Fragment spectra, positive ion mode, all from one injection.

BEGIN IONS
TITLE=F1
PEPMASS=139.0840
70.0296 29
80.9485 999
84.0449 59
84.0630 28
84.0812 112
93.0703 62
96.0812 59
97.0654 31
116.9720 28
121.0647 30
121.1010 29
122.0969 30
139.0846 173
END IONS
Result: Tentative composition C5H12N2NaO+. This ion alone may not settle the call. Some main peaks are unassigned, so the spectrum may be mixed. It comes off at 1.7 min.

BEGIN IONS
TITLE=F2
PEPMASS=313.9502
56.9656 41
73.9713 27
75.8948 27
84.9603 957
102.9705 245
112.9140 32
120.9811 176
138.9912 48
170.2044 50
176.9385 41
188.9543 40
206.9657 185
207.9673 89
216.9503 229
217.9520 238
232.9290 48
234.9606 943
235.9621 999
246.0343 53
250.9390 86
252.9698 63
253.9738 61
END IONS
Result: Reads as inorganic or metal-containing ion. It comes off at 1.6 min.

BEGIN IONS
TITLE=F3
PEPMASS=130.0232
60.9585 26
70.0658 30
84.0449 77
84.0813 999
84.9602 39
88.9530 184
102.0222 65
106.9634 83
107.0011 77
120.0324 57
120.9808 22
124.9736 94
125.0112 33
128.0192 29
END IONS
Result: No confident formula. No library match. It comes off at 1.6 min.

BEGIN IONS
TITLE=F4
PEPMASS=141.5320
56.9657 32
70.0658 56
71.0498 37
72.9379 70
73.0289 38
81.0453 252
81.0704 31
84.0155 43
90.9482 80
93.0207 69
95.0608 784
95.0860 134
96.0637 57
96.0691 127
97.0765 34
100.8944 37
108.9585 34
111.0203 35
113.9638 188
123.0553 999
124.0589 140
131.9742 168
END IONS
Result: No confident formula. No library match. It comes off at 1.9 min.

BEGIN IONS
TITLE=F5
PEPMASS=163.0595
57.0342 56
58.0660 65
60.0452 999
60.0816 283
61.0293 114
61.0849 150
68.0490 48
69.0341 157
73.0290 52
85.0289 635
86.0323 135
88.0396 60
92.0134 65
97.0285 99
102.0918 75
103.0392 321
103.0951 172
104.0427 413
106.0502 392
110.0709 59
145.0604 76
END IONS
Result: Neutral losses: C2H4O2 to 103.0392. Small ions: 106.0502 C3H8NO3+, 103.0392 C4H7O3+, 97.0285 C5H5O2+, 88.0396 C3H6NO2+, 85.0289 C4H5O2+, 73.0290 C3H5O2+, 69.0341 C4H5O+. Commonly read as 85.0289 (the acylcarnitine marker), though other structures fit. No confident formula. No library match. It comes off at 1.8 min.

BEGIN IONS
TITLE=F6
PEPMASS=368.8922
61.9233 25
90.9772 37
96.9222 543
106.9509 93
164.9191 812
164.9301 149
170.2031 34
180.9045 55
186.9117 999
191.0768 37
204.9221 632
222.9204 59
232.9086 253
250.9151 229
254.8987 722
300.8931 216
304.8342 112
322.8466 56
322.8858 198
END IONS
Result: Reads as inorganic or metal-containing ion. It comes off at 1.7 min.

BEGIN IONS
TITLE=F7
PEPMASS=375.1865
72.0815 189 C4H10N+
84.0450 251 C4H6NO+
84.0812 331 C5H10N+
99.9145 55
102.0550 82 C4H8NO2+
129.1019 381 C6H13N2O+
130.0497 472 C5H8NO3+
147.0762 355 C5H11N2O3+
156.1018 64 C8H14NO2+
174.1413 66
183.1128 146 C9H15N2O2+ loss of C6H12N2O5
187.0023 779
201.1233 152 C9H17N2O3+ loss of C6H10N2O4
205.0131 999
240.1361 81
256.0237 109
263.0078 216
277.2813 58
281.0187 759
299.0296 82
334.0817 55
361.0973 57
END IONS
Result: C15H27N4O7+; most likely C15H26N4O7 as [M+H]+. No structure assigned. A better scan would help confirm this. It comes off at 2.2 min.

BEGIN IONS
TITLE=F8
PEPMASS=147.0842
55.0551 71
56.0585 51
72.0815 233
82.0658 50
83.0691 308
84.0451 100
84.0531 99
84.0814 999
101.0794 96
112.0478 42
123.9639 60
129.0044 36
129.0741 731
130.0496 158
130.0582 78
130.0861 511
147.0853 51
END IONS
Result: Composition C6H12NO3+; not identified further. The selected precursor is its M+1 isotope peak. It comes off at 2.2 min.

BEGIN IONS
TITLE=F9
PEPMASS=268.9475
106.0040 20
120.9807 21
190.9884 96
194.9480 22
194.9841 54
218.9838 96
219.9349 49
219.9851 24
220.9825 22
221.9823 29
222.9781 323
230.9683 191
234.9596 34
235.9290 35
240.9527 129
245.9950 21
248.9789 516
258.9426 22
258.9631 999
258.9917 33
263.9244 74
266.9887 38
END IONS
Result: Reads as inorganic or metal-containing ion. It comes off at 1.6 min.

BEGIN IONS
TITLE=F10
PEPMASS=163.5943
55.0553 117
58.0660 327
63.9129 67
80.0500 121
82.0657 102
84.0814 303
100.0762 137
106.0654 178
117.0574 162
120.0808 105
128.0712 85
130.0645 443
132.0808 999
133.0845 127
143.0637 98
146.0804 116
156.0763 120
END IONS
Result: No confident formula. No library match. It comes off at 2.2 min.

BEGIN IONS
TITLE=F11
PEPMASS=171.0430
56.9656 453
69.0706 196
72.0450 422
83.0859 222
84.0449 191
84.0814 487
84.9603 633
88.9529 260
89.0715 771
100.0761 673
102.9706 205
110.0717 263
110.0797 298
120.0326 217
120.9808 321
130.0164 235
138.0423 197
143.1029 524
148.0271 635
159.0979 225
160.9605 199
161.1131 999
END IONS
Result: Small ions: 110.0717 C5H8N3+, 89.0715 C3H9N2O+. Commonly read as 110.0717 (histidine immonium), though other structures fit. No confident formula. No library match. It comes off at 1.6 min.

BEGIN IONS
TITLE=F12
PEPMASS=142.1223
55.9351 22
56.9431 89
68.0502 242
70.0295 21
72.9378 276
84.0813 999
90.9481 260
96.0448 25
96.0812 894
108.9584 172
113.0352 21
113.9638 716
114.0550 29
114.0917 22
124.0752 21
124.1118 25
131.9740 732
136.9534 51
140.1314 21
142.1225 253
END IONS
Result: Composition C8H16NO+; not identified further. This ion alone may not settle the call. It comes off at 2.2 min.

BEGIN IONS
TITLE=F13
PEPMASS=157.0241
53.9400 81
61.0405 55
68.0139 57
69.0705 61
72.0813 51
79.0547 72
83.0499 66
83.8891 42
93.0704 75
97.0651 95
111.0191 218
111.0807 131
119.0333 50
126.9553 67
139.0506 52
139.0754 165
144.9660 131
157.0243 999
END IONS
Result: [M+H]+ of C5H4N2O4; a weak lead is Orotic acid, O=C(O)c1cc(O)nc(O)n1 or something close to it. It comes off at 2.0 min.

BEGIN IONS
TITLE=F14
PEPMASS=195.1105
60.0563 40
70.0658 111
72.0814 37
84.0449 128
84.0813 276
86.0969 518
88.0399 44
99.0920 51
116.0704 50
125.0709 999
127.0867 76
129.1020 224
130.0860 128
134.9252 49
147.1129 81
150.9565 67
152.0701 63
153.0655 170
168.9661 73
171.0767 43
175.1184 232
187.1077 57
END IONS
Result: Neutral losses: C3H6 to 153.0655. Small ions: 147.1129 C6H15N2O2+, 127.0867 C6H11N2O+, 125.0709 C6H9N2O+, 116.0704 C5H10NO2+, 99.0920 C5H11N2+, 86.0969 C5H12N+, 84.0813 C5H10N+, 84.0449 C4H6NO+. Commonly read as 86.0969 (leucine or isoleucine immonium), 84.0813 (lysine or pipecolate immonium), though other structures fit. No confident formula. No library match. It comes off at 2.0 min.

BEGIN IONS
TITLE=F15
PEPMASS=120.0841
56.0504 83 C3H6N+ loss of C2H8S
56.9656 23
58.0660 999 C3H8N+ loss of C2H6S
74.0608 43
84.0450 22
84.0813 36
88.9534 21
100.0247 91
101.0256 40
102.0225 85
105.0038 108
106.0050 25
107.0010 97
110.0715 126
118.0349 53
120.0809 48
END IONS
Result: C5H14NS+; most likely C5H13NS as [M+H]+. No structure assigned. It comes off at 1.6 min.

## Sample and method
Mass spectrometer: Q Exactive
Study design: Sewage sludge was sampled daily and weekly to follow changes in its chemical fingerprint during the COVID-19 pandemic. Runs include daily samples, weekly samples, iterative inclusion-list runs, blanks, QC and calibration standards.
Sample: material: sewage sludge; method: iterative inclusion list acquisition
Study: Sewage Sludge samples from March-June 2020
